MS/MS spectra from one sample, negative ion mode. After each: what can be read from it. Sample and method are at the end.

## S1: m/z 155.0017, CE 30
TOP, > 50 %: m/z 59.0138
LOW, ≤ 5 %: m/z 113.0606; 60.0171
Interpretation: Fragments with one fitting formula: 59.0138 C2H3O2-. Candidate ion formulas, none certain: C3H7O5S- (69% of fragment height); C5H4N2O2P- (62% of fragment height). The first would be C3H8O5S as [M-H]-. Observed at 5.0 min.

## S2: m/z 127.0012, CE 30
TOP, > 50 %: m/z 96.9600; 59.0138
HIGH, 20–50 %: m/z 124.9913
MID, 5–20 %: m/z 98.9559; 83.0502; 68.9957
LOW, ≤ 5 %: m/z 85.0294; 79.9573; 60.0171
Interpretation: Fragments with one fitting formula: 59.0138 C2H3O2-. Observed at 5.0 min.

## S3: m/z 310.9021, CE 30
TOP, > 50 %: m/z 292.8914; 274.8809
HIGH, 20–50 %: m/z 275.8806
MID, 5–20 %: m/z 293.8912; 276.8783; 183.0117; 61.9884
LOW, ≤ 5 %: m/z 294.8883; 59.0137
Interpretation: Likely inorganic or metal-containing ion. Observed at 5.0 min.

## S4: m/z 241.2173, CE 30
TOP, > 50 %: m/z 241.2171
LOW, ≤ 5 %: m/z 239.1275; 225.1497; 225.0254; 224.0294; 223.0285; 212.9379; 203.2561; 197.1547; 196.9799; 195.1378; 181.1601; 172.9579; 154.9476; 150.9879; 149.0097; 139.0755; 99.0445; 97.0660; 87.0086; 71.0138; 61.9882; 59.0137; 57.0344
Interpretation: Best ion formula, uncertain: C15H29O2-. Observed at 5.0 min.

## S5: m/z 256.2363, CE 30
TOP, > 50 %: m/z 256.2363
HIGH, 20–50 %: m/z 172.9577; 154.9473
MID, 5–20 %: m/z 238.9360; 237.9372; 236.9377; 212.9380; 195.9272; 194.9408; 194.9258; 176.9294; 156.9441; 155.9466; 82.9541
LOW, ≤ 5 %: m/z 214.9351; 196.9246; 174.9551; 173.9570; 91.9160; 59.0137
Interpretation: Composition C16H31O2-; not identified further. What was isolated is the M+1 isotope of that ion. Observed at 5.0 min.

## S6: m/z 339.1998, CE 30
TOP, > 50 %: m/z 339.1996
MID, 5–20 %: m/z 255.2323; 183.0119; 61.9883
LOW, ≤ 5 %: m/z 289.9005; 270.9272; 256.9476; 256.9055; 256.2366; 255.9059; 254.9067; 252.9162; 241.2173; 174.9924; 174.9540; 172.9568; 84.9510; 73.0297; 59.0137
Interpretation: Fragments with one fitting formula: 73.0297 C3H5O2-, 59.0137 C2H3O2-. Observed at 5.0 min.

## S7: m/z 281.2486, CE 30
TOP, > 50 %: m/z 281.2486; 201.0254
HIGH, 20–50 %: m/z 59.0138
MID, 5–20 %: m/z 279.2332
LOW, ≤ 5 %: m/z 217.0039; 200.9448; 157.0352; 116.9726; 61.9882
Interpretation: Best ion formula, uncertain: C18H33O2-. Observed at 5.1 min.

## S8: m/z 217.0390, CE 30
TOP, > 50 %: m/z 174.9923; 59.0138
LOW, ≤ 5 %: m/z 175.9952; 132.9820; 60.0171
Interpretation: Losses from the precursor: C3H6 to 174.9923. Fragments with one fitting formula: 59.0138 C2H3O2-. Candidate ion formulas, none certain: C5H13O7S- (78% of fragment height). The spectrum may be mixed. Observed at 5.1 min.

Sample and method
Species: Homo sapiens
MS platform: Thermo Q Exactive Orbitrap
Material: blood serum
Treatment: ayahuasca
Clinical group: treatment-resistant depression
This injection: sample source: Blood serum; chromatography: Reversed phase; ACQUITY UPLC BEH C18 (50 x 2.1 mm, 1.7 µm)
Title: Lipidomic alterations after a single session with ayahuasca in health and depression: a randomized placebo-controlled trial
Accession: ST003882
